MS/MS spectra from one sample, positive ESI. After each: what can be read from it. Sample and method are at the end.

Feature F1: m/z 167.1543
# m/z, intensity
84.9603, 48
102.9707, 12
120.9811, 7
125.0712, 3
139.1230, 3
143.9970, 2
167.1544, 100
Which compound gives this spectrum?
Likely inorganic or metal-containing ion. A better scan would help confirm this. tR 0.5 min.

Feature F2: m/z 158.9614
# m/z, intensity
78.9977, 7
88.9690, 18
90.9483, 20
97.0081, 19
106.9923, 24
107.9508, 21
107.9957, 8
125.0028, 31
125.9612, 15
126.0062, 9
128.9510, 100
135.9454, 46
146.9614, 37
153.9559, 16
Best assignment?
Likely inorganic or metal-containing ion. tR 0.5 min.

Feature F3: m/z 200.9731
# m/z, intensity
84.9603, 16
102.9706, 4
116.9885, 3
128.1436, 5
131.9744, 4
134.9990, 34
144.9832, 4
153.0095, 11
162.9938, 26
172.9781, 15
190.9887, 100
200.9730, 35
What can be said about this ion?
Probably not a sample metabolite as such: calcium adduct ion, CaC8H3NO3+. tR 0.5 min.

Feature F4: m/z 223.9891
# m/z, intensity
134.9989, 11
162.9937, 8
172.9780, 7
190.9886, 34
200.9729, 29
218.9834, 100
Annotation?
Likely metal adduct ion. tR 0.5 min.

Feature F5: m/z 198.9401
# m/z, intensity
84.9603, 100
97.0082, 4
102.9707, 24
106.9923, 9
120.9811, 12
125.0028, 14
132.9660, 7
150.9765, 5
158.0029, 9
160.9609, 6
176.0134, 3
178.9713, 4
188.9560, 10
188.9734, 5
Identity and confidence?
Likely inorganic or metal-containing ion. tR 0.5 min.

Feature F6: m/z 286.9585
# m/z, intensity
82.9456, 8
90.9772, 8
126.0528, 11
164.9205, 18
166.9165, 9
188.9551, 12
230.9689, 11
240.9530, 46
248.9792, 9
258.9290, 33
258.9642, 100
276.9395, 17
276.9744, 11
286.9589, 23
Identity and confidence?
Likely inorganic or metal-containing ion. tR 0.6 min.

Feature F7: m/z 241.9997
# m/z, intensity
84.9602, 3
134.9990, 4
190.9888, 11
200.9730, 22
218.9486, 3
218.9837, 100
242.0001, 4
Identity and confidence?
Likely inorganic or metal-containing ion. tR 0.6 min.

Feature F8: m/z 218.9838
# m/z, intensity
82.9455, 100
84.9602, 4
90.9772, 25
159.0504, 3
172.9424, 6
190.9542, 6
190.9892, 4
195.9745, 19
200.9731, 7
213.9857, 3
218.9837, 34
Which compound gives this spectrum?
Likely inorganic or metal-containing ion. tR 0.6 min.

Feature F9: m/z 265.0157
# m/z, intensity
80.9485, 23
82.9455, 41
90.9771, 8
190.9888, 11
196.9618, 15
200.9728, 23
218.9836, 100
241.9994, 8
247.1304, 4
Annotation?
Likely metal adduct ion. tR 0.6 min.

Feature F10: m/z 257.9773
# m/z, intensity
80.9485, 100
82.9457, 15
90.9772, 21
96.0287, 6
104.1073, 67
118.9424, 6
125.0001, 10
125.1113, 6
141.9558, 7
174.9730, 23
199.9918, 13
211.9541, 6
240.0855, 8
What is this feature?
Likely inorganic or metal-containing ion. tR 0.6 min.

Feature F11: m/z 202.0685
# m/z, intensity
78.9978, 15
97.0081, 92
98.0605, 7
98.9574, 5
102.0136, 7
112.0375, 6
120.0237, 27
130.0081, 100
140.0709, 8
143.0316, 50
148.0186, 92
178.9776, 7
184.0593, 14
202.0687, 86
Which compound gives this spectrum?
Ion formula C6H13NNaO5+; adduct and structure open. Much of the strong signal is not assigned to this ion. tR 0.6 min.

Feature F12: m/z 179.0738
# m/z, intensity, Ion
75.0448, 6, C3H7O2+
75.0641, 6, 
84.0451, 5, 
85.0483, 5, 
87.0448, 4, 
98.0605, 4, 
99.0446, 16, C5H7O2+ (C2H8OS lost)
99.0639, 8, 
100.0480, 4, 
117.0549, 100, C5H9O3+ (C2H6S lost)
119.0910, 5, 
147.0848, 6, 
161.1001, 21, 
179.0704, 4, 
Annotation?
C7H15O3S+; most likely C7H15O3S as [M]+. No structure assigned. tR 0.6 min.

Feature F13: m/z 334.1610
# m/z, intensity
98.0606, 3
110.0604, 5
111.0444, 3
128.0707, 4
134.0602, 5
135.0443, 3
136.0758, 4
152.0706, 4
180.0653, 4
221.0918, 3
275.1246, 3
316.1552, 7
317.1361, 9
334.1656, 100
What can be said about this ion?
Neutral losses: NH3 to 317.1361. Small ions: 136.0758 C8H10NO+, 111.0444 C6H7O2+, 110.0604 C6H8NO+, 98.0606 C5H8NO+. Formula: undetermined. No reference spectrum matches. tR 0.6 min.

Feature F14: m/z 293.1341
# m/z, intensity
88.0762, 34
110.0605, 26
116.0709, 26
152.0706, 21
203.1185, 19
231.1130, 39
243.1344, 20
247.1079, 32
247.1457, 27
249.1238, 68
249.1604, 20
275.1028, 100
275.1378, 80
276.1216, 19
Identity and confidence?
Small ions: 116.0709 C5H10NO2+, 110.0605 C6H8NO+, 88.0762 C4H10NO+. Formula: undetermined. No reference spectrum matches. tR 0.6 min.

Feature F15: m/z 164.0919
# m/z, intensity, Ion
83.0499, 11, C5H7O+ (CH7NO3 lost)
84.0450, 58, C4H6NO+ (C2H8O3 lost)
85.0289, 13, C4H5O2+ (C2H9NO2 lost)
86.0606, 20, C4H8NO+ (C2H6O3 lost)
87.0447, 10, C4H7O2+ (C2H7NO2 lost)
100.0760, 9, C5H10NO+ (CH2O2 + H2O lost)
104.0711, 16, C4H10NO2+ (C2H4O2 lost)
114.0551, 14, C5H8NO2+ (CH6O2 lost)
128.0708, 25, C6H10NO2+ (2 H2O lost)
132.0657, 34, C5H10NO3+ (CH4O lost)
136.0758, 25, 
146.0808, 84, C6H12NO3+ (H2O lost)
146.0958, 19, 
164.0923, 100, precursor
What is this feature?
C6H14NO4+; most likely C6H13NO4 as [M+H]+. No structure assigned. tR 0.6 min.

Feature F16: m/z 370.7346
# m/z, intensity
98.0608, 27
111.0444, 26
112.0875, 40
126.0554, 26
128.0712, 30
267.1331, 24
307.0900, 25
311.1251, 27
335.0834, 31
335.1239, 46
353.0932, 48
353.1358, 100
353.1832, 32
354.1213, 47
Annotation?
Small ions: 128.0712 C6H10NO2+, 126.0554 C6H8NO2+, 112.0875 C5H10N3+, 111.0444 C6H7O2+, 98.0608 C5H8NO+. Formula: undetermined. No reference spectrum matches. tR 0.6 min.

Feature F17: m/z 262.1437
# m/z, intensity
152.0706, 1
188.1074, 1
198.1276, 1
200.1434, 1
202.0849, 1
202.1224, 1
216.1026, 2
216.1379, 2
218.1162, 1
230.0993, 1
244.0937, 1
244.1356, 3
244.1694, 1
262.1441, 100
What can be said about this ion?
Ion formula C15H20NO3+; adduct and structure open. A better scan would help confirm this. tR 0.6 min.

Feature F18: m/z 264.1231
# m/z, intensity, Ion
160.1117, 2, C11H14N+
176.1068, 3, C11H14NO+ (C3H4O3 lost)
190.1226, 5, C12H16NO+ (C2H2O3 lost)
202.1228, 2, C13H16NO+ (CH2O3 lost)
204.1018, 4, C12H14NO2+ (C2H4O2 lost)
204.1384, 4, 
218.1175, 6, C13H16NO2+ (CH2O2 lost)
218.1535, 2, 
220.1334, 5, C13H18NO2+ (CO2 lost)
232.0972, 3, C13H14NO3+ (CH4O lost)
232.1173, 3, 
246.1122, 14, 
246.1510, 6, 
264.1240, 100, precursor
What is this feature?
Ion formula C14H18NO4+; adduct and structure open. tR 0.6 min.

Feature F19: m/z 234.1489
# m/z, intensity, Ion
83.0497, 1, C5H7O+
99.0446, 1, C5H7O2+
113.0600, 1, C6H9O2+
142.0864, 1, C7H12NO2+ (C7H8 lost)
146.0962, 1, C10H12N+ (C4H8O2 lost)
160.1116, 1, 
174.1277, 1, C12H16N+ (C2H4O2 lost)
188.1070, 2, C12H14NO+ (C2H6O lost)
188.1432, 1, C13H18N+ (CH2O2 lost)
190.1223, 1, C12H16NO+ (C2H4O lost)
202.1236, 1, C13H16NO+ (CH4O lost)
216.1030, 2, 
216.1385, 2, C14H18NO+ (H2O lost)
234.1488, 100, precursor
Annotation?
Ion formula C14H20NO2+; adduct and structure open. tR 0.6 min.

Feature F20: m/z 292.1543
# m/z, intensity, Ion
87.0446, 1, C4H7O2+
130.0864, 2, C6H12NO2+
206.0817, 2, C11H12NO3+ (C5H10O lost)
218.1183, 1, C13H16NO2+ (C3H6O2 lost)
232.1330, 2, C14H18NO2+ (C2H4O2 lost)
246.1115, 2, 
246.1484, 2, 
248.1638, 1, 
260.1324, 1, 
264.1231, 2, C14H18NO4+ (C2H4 lost)
274.1080, 3, 
274.1448, 4, C16H20NO3+ (H2O lost)
274.1807, 2, 
292.1548, 100, precursor
Annotation?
C16H22NO4+; most likely C16H21NO4 as [M+H]+. No structure assigned. tR 0.7 min.
Chance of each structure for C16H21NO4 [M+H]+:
  4-cyano-4-(3,4-dimethoxyphenyl)-5-methylhexanoic acid, COc1ccc(C(C#N)(CCC(=O)O)C(C)C)cc1OC, p=11%
  none of these, p=89%

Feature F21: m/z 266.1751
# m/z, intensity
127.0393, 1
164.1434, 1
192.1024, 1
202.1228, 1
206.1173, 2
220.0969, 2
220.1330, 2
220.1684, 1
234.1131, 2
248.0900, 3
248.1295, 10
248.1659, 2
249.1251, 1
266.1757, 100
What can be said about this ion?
Best ion formula, uncertain: C15H24NO3+. tR 0.7 min.

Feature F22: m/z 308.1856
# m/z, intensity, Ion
110.0606, 1, C6H8NO+
135.0443, 1, C8H7O2+
178.1592, 1, C12H20N+
248.1651, 1, C15H22NO2+ (C2H4O2 lost)
262.1044, 1, 
262.1440, 1, C15H20NO3+ (C2H6O lost)
262.1795, 1, 
264.1965, 1, C16H26NO2+ (CO2 lost)
290.1045, 2, 
290.1423, 2, 
290.1757, 2, C17H24NO3+ (H2O lost)
291.0984, 1, 
291.1342, 2, 
308.1863, 100, precursor
Which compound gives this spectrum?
C17H26NO4+; most likely C17H25NO4 as [M+H]+. No structure assigned. A better scan would help confirm this. tR 0.7 min.

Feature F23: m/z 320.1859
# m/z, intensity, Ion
130.0864, 1, C6H12NO2+
176.1432, 3, C12H18N+
206.0504, 1, 
220.1334, 1, C13H18NO2+
230.1540, 5, C15H20NO+ (C3H6O3 lost)
246.1490, 1, C15H20NO2+ (C3H6O2 lost)
258.1498, 2, C16H20NO2+ (C2H6O2 lost)
274.1785, 1, 
276.1607, 1, C16H22NO3+ (C2H4O lost)
276.1962, 1, C17H26NO2+ (CO2 lost)
302.1063, 1, 
302.1405, 3, 
302.1760, 2, C18H24NO3+ (H2O lost)
320.1863, 100, precursor
Which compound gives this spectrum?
Best ion formula, uncertain: C18H26NO4+. tR 0.7 min.

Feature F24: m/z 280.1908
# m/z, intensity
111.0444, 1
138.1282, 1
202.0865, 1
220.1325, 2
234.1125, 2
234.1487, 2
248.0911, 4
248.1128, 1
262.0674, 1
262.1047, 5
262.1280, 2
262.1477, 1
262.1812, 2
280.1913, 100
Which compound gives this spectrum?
Best ion formula, uncertain: C16H26NO3+. Another ion of the same compound would help confirm this. tR 0.7 min.

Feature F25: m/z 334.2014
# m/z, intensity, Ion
98.0603, 1, C5H8NO+
110.0604, 1, C6H8NO+
128.0706, 1, C6H10NO2+
136.0757, 1, C8H10NO+
152.0706, 1, C8H10NO2+
176.1436, 2, C12H18N+
253.0700, 1, 
271.0802, 1, 
299.0761, 1, 
316.1229, 1, 
316.1537, 2, 
316.1918, 2, C19H26NO3+ (H2O lost)
317.1367, 1, 
334.2014, 100, precursor
What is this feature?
Best ion formula, uncertain: C19H28NO4+. tR 0.7 min.
Chance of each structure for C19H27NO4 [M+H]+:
  Drotebanol, COc1ccc2c(c1OC)C13CCN(C)C(C2)C1(O)CCC(O)C3, p=8%
  COc1ccc(C23CCN(C)C2CC(O)C(C(C)=O)C3)cc1OC, p=3%
  none of these, p=89%

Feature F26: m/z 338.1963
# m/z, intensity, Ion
83.0499, 3, C5H7O+
88.0764, 4, C4H10NO+
98.0607, 4, C5H8NO+
111.0446, 3, C6H7O2+
118.0864, 5, C5H12NO2+
121.0290, 3, C7H5O2+
126.0552, 3, C6H8NO2+
142.0866, 3, C7H12NO2+
160.0972, 7, C7H14NO3+
174.1128, 7, C8H16NO3+
320.1173, 7, 
321.1071, 5, 
321.1433, 3, 
338.1956, 100, precursor
Identity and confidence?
Best ion formula, uncertain: C18H28NO5+. Another ion of the same compound would help confirm this. tR 0.7 min.

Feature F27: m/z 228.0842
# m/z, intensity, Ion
97.0289, 1, C5H5O2+
112.1125, 2, 
124.0757, 1, C7H10NO+
125.0709, 1, 
150.0910, 1, 
164.0710, 1, 
168.0649, 1, 
182.0813, 1, 
187.0577, 1, C6H12NaO5+ (C2H3N lost)
196.0585, 2, C7H11NNaO4+ (CH4O lost)
210.0740, 14, C8H13NNaO4+ (H2O lost)
210.1124, 1, 
210.1484, 1, 
228.0842, 100, precursor
What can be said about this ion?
C8H15NNaO5+; most likely C8H15NO5 as [M+Na]+. No structure assigned. tR 0.7 min.

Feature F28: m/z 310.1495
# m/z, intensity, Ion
87.0447, 39, C4H7O2+
97.0289, 30, C5H5O2+
98.0606, 32, C5H8NO+
116.0708, 32, C5H10NO2+
130.0865, 81, C6H12NO2+
146.0814, 47, C6H12NO3+
165.0547, 35, C9H9O3+
260.1133, 27, C11H18NO6+ (CH6O2 lost)
265.1180, 26, 
274.1286, 28, C12H20NO6+ (2 H2O lost)
278.1236, 72, C11H20NO7+ (CH4O lost)
292.0811, 33, 
292.1414, 100, 
293.1124, 59, 
Best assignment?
C12H24NO8+; most likely C12H23NO8 as [M+H]+. No structure assigned. tR 0.7 min.

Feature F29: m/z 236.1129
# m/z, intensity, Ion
84.0450, 34, C4H6NO+
97.0289, 18, C5H5O2+
98.0605, 19, C5H8NO+
126.0552, 83, C6H8NO2+
138.0551, 100, C7H8NO2+ (C2H10O4 lost)
140.0707, 19, C7H10NO2+ (C2H8O4 lost)
144.0656, 28, C6H10NO3+ (C3H8O3 lost)
158.0814, 19, C7H12NO3+ (C2H6O3 lost)
168.0656, 24, C8H10NO3+ (CH8O3 lost)
182.0811, 21, C9H12NO3+ (3 H2O lost)
186.0762, 17, C8H12NO4+ (CH6O2 lost)
200.0917, 23, C9H14NO4+ (2 H2O lost)
204.0865, 16, C8H14NO5+ (CH4O lost)
218.1015, 26, 
Which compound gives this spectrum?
Likely Methyl 2-acetamido-2-deoxy-glucopyranoside, COC1OC(CO)C(O)C(O)C1NC(C)=O or a close isomer (C9H17NO6, [M+H]+). tR 0.8 min.

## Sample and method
Source given for the study: environmental samples
Mass spectrometer: Q Exactive
Preparation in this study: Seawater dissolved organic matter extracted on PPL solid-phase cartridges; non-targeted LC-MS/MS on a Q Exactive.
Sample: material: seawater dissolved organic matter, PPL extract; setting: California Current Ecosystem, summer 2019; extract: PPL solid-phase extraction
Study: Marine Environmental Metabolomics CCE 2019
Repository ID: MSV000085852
